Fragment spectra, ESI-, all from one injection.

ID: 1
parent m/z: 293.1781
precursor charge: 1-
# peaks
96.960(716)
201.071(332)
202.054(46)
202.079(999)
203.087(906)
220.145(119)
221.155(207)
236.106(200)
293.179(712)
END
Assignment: Reads as copper adduct ion (CuC14H32NO-). (p = 0.62). Retention time: 80 s. Collision energy 40.

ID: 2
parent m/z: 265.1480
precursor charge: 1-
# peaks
96.960(999) <HO4S- (loss of C12H24)>
201.071(170)
202.079(439)
203.087(386)
265.148(868) <C12H25O4S- (precursor)>
END
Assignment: Likely Dodecyl sulfate, CCCCCCCCCCCCOS(=O)(=O)O or a close isomer (C12H26O4S, [M-H]-). (p = 0.84). Retention time: 79 s. Collision energy 40.
Structure candidates for C12H26O4S [M-H]-, most likely first: Dodecyl sulfate, CCCCCCCCCCCCOS(=O)(=O)O (84%) | none of these (16%)

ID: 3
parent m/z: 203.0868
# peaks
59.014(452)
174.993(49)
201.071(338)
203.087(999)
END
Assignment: Composition C16H11-; not identified further. Possibly formed in the source. Retention time: 83 s. Collision energy 40.

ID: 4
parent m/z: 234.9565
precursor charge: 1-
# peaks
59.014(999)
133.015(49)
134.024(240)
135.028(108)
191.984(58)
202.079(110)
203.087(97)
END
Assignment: Candidate ion formulas, none certain: C8H5Cl2O4-, score 0.20. Retention time: 84 s. Collision energy 40.

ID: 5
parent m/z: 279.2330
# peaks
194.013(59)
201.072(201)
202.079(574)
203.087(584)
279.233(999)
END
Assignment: Tentative composition C18H31O2-. Some main peaks are unassigned, so the spectrum may be mixed. Retention time: 76 s. Collision energy 40.

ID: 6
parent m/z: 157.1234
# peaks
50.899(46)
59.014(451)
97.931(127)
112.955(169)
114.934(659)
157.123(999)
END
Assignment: C9H17O2-; most likely C9H18O2 as [M-H]-. No structure assigned. Retention time: 80 s. Collision energy 40.

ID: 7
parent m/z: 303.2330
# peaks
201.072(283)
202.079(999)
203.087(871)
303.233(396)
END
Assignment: Tentative composition C20H31O2-. Some main peaks are unassigned, so the spectrum may be mixed. Retention time: 77 s. Collision energy 40.

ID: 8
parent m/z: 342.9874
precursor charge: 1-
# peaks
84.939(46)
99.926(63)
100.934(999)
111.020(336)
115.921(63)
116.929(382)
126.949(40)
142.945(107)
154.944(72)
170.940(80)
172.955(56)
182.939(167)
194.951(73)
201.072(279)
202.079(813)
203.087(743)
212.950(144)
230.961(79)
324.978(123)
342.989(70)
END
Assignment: Likely inorganic or metal-containing ion. (p = 0.80). Retention time: 80 s. Collision energy 40.

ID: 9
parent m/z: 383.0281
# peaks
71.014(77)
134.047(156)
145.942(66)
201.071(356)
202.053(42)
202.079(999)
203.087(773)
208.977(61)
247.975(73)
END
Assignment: Low-mass fragments fit 134.047 C5H4N5-, 71.014 C3H3O2-. Often a marker: 134.047 (deprotonated adenine); isomers are possible. Retention time: 77 s. Collision energy 40.

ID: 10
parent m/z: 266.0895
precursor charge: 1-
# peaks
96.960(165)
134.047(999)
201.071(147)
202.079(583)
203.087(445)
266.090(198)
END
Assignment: [M-H]- of C10H13N5O4; best candidate, uncertain: Adenosine, Nc1ncnc2c1ncn2C1OC(CO)C(O)C1O. Retention time: 77 s. Collision energy 40.

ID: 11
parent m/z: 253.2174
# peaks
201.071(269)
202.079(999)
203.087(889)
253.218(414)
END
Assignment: C16H29O2-; most likely C16H30O2 as [M-H]-. No structure assigned. Some main peaks are unassigned, so the spectrum may be mixed. Retention time: 79 s. Collision energy 40.

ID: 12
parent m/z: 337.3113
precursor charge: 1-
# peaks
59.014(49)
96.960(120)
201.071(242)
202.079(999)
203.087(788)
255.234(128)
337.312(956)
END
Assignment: Composition C22H41O2-; not identified further. Some main peaks are unassigned, so the spectrum may be mixed. Retention time: 77 s. Collision energy 40.

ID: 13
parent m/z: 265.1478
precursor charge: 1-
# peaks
96.960(999) <HO4S- (loss of C12H24)>
201.072(66)
202.079(218)
203.087(195)
265.148(992) <C12H25O4S- (precursor)>
END
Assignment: Likely Dodecyl sulfate, CCCCCCCCCCCCOS(=O)(=O)O or a close isomer (C12H26O4S, [M-H]-). (p = 0.84). Retention time: 84 s. Collision energy 40.
Structure candidates for C12H26O4S [M-H]-, most likely first: Dodecyl sulfate, CCCCCCCCCCCCOS(=O)(=O)O (84%) | none of these (16%)

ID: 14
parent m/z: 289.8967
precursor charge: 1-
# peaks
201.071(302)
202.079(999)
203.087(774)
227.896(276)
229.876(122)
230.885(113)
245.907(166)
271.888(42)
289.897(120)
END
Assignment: Mass differences fit CO2 to 245.907, C2H4O2 to 229.876. Retention time: 76 s. Collision energy 40.

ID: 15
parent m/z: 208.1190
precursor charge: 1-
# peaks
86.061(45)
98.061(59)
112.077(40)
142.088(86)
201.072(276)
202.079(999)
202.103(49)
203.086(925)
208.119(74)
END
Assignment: Tentative composition C8H18NO5-. Some main peaks are unassigned, so the spectrum may be mixed. Retention time: 78 s. Collision energy 40.

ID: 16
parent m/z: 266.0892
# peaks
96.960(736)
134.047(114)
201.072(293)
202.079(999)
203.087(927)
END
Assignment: Tentative composition C10H12N5O4-. Some main peaks are unassigned, so the spectrum may be mixed. The spectrum may be mixed. Retention time: 82 s. Collision energy 50.

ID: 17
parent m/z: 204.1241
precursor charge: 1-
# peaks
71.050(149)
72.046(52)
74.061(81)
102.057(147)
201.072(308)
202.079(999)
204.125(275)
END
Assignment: Composition C9H18NO4-; not identified further. Retention time: 79 s. Collision energy 40.

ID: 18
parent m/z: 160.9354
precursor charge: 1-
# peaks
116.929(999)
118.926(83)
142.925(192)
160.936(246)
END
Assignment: Likely inorganic or metal-containing ion. (p = 0.80). Retention time: 77 s. Collision energy 40.

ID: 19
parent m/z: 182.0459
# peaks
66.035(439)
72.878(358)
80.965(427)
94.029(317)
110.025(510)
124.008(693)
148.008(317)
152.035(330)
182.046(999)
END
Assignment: C8H8NO4-; most likely C8H9NO4 as [M-H]-. No structure assigned. Retention time: 80 s. Collision energy 20.

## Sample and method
Acquired on: Thermo Orbitrap Exploris 120
This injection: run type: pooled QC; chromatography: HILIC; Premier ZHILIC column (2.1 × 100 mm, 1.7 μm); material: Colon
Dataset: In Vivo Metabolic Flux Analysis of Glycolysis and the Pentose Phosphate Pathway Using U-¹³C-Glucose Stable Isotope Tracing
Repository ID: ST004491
